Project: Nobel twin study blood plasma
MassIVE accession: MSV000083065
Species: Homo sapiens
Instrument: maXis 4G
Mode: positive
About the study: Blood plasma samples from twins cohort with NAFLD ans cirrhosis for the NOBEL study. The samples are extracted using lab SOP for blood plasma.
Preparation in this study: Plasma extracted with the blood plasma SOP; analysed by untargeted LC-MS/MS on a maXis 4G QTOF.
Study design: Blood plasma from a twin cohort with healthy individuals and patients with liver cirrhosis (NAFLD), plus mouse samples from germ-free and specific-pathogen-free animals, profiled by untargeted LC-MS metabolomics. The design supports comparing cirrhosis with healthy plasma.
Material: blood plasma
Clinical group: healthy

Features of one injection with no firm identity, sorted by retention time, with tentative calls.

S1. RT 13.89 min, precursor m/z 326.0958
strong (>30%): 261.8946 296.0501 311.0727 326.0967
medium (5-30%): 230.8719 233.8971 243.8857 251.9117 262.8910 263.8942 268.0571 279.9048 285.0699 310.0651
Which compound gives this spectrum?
Ion formula probably C17H16N3O2S+.

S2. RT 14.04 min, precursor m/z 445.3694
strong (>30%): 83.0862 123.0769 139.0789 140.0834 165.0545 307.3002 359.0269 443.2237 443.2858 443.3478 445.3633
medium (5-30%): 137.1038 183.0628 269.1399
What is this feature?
Ion formula probably C29H49O3+. A better scan would help confirm this. Some main peaks are unassigned, so the spectrum may be mixed.

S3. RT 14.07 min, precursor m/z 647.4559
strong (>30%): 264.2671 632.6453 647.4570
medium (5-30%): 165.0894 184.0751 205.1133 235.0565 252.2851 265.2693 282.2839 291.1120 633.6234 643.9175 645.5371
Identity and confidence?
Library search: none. No confident formula.

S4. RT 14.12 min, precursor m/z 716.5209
strong (>30%): 575.5059 [C37H67O4+]
medium (5-30%): 97.0640 [C6H9O+] 119.0856 [C9H11+] 123.1197 184.0715 185.0767 333.2140 369.3447 437.2037 576.5090 577.4985 713.3658 713.3937 714.4698
What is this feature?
Ion formula C39H75NO8P+; adduct and structure open. Likely class: Glycerophospholipids. A better scan would help confirm this. Estimated probability 0.97.

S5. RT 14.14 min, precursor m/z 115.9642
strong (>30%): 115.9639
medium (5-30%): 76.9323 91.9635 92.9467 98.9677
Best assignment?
Reads as inorganic or metal-containing ion. Estimated probability 0.65.

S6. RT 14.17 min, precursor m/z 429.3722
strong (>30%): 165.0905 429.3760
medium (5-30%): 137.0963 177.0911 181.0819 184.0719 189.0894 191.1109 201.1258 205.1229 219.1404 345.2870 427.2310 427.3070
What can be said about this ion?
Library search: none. No confident formula. Small ions: 137.0963 C9H13O+.

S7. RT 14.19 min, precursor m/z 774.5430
strong (>30%): 184.0737 [C5H15NO4P+]
medium (5-30%): 124.9989 385.2776 693.9905
weak (<5%): 86.0963 123.0399 185.0749 390.2757 633.5256 772.5655 772.6043 774.5356 [C45H77NO7P+ precursor]
Annotation?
Ion formula probably C45H77NO7P+. Likely class: Glycerophospholipids. Estimated probability 0.80.

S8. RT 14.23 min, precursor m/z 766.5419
strong (>30%): 184.0737 [C5H15NO4P+]
medium (5-30%): 185.0807 [C9H13O4+] 186.0774 342.3116 625.5251 626.5244 627.5070 722.0237 762.5865 764.8433
weak (<5%): 122.1018 125.0020 146.9850 [C4H4O4P+] 250.2584
Best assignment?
Ion formula C43H77NO8P+; adduct and structure open. Likely class: Glycerophospholipids. A better scan would help confirm this. Estimated probability 0.92.

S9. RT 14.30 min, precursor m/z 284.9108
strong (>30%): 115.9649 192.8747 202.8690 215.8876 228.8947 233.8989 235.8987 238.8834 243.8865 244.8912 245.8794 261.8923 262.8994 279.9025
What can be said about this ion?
Reads as inorganic or metal-containing ion. Estimated probability 0.65.

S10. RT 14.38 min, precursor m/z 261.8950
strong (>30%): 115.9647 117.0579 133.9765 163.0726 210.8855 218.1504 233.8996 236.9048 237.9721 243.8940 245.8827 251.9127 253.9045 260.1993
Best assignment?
Reads as inorganic or metal-containing ion. Estimated probability 0.65.

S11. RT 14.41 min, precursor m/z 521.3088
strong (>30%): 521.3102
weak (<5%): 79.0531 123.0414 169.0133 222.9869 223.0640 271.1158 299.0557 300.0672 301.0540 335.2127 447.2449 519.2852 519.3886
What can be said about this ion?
Reads as siloxane background ion. A better scan would help confirm this. Estimated probability 0.93.

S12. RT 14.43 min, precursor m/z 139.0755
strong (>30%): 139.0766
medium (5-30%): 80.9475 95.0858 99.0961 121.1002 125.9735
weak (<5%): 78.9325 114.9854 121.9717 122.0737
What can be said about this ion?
Ion formula probably C8H11O2+.

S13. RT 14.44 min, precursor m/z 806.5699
strong (>30%): 184.0739 [C5H15NO4P+] 806.5700 [C46H81NO8P+ precursor]
medium (5-30%): 86.0965 [C5H12N+] 146.9815 802.5372 803.5414
weak (<5%): 124.9999 [C2H6O4P+] 185.0755 603.5356 619.4720 620.4806 625.5149 749.5176 804.5519
What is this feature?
Likely formula C46H80NO8P ([M+H]+, ion C46H81NO8P+). Likely class: Glycerophospholipids. Estimated probability 0.89.

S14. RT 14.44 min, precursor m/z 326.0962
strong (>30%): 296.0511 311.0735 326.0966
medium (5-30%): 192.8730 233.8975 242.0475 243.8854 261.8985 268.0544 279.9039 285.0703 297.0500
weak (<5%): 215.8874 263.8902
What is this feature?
Ion formula probably C17H16N3O2S+.

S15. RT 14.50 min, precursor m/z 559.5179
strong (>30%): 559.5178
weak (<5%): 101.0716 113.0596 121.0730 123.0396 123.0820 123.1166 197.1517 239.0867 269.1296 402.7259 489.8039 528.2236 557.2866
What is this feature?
Ion formula C34H68N2NaO2+; adduct and structure open. Another ion of the same compound would help confirm this.

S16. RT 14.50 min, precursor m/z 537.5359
strong (>30%): 282.2804 [C18H36NO+] 537.5358 [C34H69N2O2+ precursor]
medium (5-30%): 281.2959 [C18H37N2+] 283.2825 299.3062 [C18H39N2O+]
weak (<5%): 254.2501 300.3085 489.8087
Annotation?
Tentatively N-[2-(hexadecanoylamino)ethyl]hexadecanamide, CCCCCCCCCCCCCCCC(=O)NCCNC(=O)CCCCCCCCCCCCCCC or a related isomer (C34H68N2O2, [M+H]+). Estimated probability 0.68.
Chance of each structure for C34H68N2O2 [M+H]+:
  N-[2-(hexadecanoylamino)ethyl]hexadecanamide, CCCCCCCCCCCCCCCC(=O)NCCNC(=O)CCCCCCCCCCCCCCC, p=0.68
  none of these, p=0.32

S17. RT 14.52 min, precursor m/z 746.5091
strong (>30%): 184.0734 361.2751 [C23H37O3+] 390.2747 [C18H42NNaO4P+] 609.5255 746.5079 [C41H74NNaO7P+ precursor]
medium (5-30%): 107.0866 [C8H11+] 119.0863 [C9H11+] 120.9661 362.2799 601.5217 [C39H69O4+] 602.5278 742.4440 743.4433 743.5769
Best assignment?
Ion formula probably C41H74NNaO7P+. Another ion of the same compound would help confirm this. Estimated probability 0.85.

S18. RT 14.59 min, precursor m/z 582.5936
strong (>30%): 282.2800 [C18H36NO+] 537.5366 [C34H69N2O2+]
medium (5-30%): 281.2960 [C18H37N2+] 283.2817 299.3072 538.5421
weak (<5%): 300.3152 539.5444
Which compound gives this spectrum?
[M+NH4]+ of C36H72N2O2; probably N-[2-(hexadecanoylamino)ethyl]octadecanamide, CCCCCCCCCCCCCCCCCC(=O)NCCNC(=O)CCCCCCCCCCCCCCC or a near isomer. Estimated probability 0.70.
Chance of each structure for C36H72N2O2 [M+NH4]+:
  N-[2-(hexadecanoylamino)ethyl]octadecanamide, CCCCCCCCCCCCCCCCCC(=O)NCCNC(=O)CCCCCCCCCCCCCCC, p=0.70
  none of these, p=0.30

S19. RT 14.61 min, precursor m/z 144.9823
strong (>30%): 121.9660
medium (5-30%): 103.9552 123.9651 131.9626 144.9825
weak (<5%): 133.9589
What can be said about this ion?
Reads as inorganic or metal-containing ion. Estimated probability 0.80.

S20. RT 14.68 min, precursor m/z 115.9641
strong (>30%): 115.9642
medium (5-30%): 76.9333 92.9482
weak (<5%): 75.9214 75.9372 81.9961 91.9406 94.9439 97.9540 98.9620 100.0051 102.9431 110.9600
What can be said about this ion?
Reads as inorganic or metal-containing ion. Estimated probability 0.80.

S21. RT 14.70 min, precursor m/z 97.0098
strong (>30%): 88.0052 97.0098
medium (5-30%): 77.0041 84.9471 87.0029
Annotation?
Ion formula C2H3F2O2+; adduct and structure open. A better scan would help confirm this.

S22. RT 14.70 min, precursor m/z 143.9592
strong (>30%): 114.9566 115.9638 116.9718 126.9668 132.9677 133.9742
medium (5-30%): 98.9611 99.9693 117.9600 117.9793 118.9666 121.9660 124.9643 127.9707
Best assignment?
Reads as inorganic or metal-containing ion. Estimated probability 0.80.

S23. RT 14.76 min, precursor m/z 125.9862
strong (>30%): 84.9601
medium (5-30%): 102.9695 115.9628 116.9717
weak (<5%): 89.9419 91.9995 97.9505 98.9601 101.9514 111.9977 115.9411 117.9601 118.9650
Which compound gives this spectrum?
Reads as inorganic or metal-containing ion. Estimated probability 0.80.

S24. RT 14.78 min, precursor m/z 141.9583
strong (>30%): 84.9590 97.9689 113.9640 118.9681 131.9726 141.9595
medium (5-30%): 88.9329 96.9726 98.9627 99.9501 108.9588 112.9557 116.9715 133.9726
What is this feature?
Reads as inorganic or metal-containing ion. Estimated probability 0.65.

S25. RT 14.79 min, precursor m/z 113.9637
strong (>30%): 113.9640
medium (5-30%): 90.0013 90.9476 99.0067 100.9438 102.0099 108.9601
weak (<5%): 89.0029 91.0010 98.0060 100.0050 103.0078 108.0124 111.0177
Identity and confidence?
Reads as inorganic or metal-containing ion. Estimated probability 0.80.

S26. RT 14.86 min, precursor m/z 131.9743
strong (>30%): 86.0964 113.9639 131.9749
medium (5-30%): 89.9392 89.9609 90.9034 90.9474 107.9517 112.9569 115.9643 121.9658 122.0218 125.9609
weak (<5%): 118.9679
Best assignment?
Reads as inorganic or metal-containing ion. Estimated probability 0.80.

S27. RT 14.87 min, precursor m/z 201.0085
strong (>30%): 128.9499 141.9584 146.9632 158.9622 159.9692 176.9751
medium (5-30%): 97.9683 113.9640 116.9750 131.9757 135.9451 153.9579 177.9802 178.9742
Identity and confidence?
Reads as inorganic or metal-containing ion. Estimated probability 0.80.

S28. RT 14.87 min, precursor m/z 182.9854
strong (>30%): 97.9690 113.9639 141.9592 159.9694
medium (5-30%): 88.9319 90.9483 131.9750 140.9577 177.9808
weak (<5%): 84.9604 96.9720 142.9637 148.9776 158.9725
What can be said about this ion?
Reads as inorganic or metal-containing ion. Estimated probability 0.80.

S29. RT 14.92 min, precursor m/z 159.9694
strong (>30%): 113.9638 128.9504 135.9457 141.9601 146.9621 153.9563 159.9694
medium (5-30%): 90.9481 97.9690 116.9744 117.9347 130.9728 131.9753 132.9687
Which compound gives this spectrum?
Reads as inorganic or metal-containing ion. Estimated probability 0.80.
